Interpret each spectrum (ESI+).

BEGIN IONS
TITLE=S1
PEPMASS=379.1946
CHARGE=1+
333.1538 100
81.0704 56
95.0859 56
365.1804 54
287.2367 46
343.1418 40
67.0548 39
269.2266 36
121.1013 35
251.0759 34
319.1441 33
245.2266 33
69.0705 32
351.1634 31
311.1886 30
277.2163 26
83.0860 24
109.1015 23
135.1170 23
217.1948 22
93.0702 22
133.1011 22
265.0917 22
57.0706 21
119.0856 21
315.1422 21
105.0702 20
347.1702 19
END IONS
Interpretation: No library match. Tentative formulas, best first: C21H31O4S+ 0.19. Losses from the precursor: C2H4 to 351.1634, CH4O to 347.1702, C2H6O to 333.1538. By mass alone: 95.0859 C7H11+, 81.0704 C6H9+, 67.0548 C5H7+. tR 1604 s.

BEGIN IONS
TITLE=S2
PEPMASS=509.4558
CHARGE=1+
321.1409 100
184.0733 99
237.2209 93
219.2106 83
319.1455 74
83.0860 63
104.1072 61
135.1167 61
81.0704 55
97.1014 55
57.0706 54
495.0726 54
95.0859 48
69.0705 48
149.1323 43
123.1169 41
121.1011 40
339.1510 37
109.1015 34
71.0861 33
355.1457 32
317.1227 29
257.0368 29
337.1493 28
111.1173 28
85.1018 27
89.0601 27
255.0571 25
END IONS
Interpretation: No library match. No confident formula. By mass alone: 135.1167 C10H15+, 104.1072 C5H14NO+, 83.0860 C6H11+. Possible markers: 104.1072 (choline). tR 1609 s.

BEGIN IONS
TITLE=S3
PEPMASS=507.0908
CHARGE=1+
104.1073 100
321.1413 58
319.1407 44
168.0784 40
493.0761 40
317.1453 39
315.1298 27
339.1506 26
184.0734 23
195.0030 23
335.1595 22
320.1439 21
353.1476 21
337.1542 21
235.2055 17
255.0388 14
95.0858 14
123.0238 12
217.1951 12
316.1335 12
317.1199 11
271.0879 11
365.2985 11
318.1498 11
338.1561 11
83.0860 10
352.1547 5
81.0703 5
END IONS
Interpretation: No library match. No confident formula. By mass alone: 104.1073 C5H14NO+, 95.0858 C7H11+, 83.0860 C6H11+. Possible markers: 104.1073 (choline). tR 1611 s.

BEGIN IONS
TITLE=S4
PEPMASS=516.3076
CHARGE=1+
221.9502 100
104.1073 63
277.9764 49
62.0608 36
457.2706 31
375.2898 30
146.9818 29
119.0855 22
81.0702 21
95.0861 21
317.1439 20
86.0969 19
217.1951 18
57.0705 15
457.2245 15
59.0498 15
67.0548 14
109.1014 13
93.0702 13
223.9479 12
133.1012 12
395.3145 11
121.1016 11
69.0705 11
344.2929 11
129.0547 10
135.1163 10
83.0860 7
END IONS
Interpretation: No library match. No confident formula. Losses from the precursor: C2H8NO4P to 375.2898. By mass alone: 119.0855 C9H11+, 104.1073 C5H14NO+, 62.0608 C2H8NO+. Possible markers: 104.1073 (choline). tR 1611 s.

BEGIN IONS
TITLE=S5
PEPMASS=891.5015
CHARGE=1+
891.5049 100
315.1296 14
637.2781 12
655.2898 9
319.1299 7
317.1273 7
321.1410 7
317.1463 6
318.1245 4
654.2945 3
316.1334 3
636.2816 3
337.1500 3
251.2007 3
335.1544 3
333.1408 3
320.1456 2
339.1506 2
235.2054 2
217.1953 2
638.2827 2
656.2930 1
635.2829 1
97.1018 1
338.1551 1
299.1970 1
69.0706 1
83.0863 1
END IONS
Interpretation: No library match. No confident formula. By mass alone: 97.1018 C7H13+, 83.0863 C6H11+, 69.0706 C5H9+. tR 1611 s.

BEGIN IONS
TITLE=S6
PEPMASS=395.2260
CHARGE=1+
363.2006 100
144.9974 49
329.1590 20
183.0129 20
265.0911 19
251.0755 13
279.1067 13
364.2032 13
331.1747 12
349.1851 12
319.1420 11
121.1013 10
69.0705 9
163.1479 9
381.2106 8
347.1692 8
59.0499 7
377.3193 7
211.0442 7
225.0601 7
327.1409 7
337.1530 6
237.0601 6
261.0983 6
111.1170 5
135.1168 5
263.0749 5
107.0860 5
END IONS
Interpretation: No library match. No confident formula. Losses from the precursor: CH4O to 363.2006, C2H6O to 349.1851. By mass alone: 163.1479 C12H19+, 121.1013 C9H13+, 69.0705 C5H9+. tR 1612 s.

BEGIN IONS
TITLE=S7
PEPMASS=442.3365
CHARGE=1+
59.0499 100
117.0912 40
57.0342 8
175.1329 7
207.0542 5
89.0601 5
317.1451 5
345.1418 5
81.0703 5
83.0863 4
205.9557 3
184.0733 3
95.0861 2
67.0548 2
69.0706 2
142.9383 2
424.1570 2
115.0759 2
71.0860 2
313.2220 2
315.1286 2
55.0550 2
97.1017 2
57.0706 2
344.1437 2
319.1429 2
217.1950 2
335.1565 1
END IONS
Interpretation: Fragments: 117.0912 C6H13O2+, 59.0499 C3H7O+, 57.0342 C3H5O+. [M+NH4]+ of C21H44O8; probably PPG (7), CC(O)COC(C)COC(C)COC(C)COC(C)COC(C)COC(C)CO or a near isomer. Likely class: Organooxygen compounds. Estimated probability 0.89. tR 1613 s.
Ranked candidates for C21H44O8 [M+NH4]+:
- PPG (7), CC(O)COC(C)COC(C)COC(C)COC(C)COC(C)COC(C)CO (32%)
- CC(O)COCC(C)OCC(C)OCC(C)OCC(C)OCC(C)OCC(C)O (6%)
- none of these (62%)

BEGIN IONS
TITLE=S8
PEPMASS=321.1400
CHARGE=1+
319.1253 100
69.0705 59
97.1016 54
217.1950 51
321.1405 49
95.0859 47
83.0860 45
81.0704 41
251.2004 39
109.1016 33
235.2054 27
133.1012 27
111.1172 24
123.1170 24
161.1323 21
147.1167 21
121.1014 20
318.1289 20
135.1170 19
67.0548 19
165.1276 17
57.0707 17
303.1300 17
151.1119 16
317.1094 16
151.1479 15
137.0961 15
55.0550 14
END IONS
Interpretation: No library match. Tentative formulas, best first: C20H18FN2O+ 0.58; C22H22Cl+ 0.09. Top candidate: [M+H]+ of C20H17FN2O. Assuming C20H18FN2O+: main product ions: 95.0859 C7H11+, 69.0705 C5H9+. Losses from the precursor: H2O to 303.1300. tR 1614 s.

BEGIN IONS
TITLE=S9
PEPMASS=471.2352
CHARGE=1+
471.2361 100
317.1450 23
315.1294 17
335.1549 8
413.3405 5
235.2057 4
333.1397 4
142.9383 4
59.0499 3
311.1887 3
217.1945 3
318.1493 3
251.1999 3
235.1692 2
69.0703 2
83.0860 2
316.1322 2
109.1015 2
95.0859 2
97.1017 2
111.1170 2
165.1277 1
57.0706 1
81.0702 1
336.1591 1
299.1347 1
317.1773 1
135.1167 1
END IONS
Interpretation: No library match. No confident formula. By mass alone: 83.0860 C6H11+, 69.0703 C5H9+, 59.0499 C3H7O+. tR 1615 s.

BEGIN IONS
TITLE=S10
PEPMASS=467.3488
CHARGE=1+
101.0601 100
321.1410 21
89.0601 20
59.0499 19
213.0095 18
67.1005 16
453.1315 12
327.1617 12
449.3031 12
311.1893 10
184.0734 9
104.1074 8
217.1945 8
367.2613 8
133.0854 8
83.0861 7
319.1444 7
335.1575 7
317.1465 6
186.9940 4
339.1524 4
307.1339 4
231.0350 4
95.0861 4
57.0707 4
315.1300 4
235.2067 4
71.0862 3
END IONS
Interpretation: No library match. Tentative formulas, best first: C26H47N2O5+ 0.08. By mass alone: 101.0601 C5H9O2+, 89.0601 C4H9O2+, 59.0499 C3H7O+. Possible markers: 89.0601 (polyethylene glycol unit). tR 1616 s.

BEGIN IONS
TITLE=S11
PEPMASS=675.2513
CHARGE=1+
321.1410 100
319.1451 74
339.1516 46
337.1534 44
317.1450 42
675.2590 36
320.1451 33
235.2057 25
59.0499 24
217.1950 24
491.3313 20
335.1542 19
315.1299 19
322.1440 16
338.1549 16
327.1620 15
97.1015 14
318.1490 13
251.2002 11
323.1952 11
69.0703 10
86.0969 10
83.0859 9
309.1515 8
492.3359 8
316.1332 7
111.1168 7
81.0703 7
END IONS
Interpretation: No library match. No confident formula. By mass alone: 97.1015 C7H13+, 69.0703 C5H9+, 59.0499 C3H7O+. tR 1619 s.

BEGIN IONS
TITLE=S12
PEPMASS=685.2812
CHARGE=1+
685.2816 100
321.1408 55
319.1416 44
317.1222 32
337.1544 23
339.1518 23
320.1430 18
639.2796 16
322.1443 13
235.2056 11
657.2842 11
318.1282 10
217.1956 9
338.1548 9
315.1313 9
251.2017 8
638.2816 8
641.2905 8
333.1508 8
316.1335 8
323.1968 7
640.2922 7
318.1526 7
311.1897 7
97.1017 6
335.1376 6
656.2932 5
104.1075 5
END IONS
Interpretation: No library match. No confident formula. Losses from the precursor: CH2O2 to 639.2796. By mass alone: 104.1075 C5H14NO+, 97.1017 C7H13+. tR 1620 s.

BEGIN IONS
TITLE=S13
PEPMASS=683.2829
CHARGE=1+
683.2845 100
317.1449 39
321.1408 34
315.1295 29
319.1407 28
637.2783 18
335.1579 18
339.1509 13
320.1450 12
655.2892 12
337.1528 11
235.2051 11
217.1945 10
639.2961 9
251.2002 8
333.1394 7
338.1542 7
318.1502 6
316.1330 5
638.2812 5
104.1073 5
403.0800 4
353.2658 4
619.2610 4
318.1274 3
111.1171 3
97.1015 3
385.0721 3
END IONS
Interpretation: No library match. No confident formula. Losses from the precursor: CO to 655.2892, CO2 to 639.2961, CH2O2 to 637.2783. By mass alone: 111.1171 C8H15+, 104.1073 C5H14NO+, 97.1015 C7H13+. tR 1621 s.

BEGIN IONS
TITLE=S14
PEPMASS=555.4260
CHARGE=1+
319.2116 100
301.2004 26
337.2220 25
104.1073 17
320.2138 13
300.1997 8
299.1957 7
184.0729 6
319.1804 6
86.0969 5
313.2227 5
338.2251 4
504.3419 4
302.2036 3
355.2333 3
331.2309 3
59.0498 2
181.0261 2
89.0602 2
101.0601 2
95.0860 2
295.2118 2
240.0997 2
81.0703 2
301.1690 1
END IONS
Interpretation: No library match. No confident formula. By mass alone: 104.1073 C5H14NO+, 86.0969 C5H12N+. Possible markers: 104.1073 (choline). tR 1622 s.

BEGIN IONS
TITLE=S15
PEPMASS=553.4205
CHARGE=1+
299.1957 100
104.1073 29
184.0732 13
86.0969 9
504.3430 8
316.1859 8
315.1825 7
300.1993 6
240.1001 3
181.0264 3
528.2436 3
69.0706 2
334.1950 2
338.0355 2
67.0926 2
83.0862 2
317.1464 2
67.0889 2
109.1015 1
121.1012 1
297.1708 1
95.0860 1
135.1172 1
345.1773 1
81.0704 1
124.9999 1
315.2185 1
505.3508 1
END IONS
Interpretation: Main product ions: 104.1073 C5H14NO+, 86.0969 C5H12N+. Tentative composition C31H57N2O6+. tR 1623 s.

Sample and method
Source: Bathymodiolus azoricus
MS platform: Q Exactive
Preparation in this study: Gill tissue extracted for lipids and secondary metabolites; LC-MS/MS on a Q Exactive.
This injection: material: gill tissue
Title: Bathymodiolus comp
Tags: metabolomics
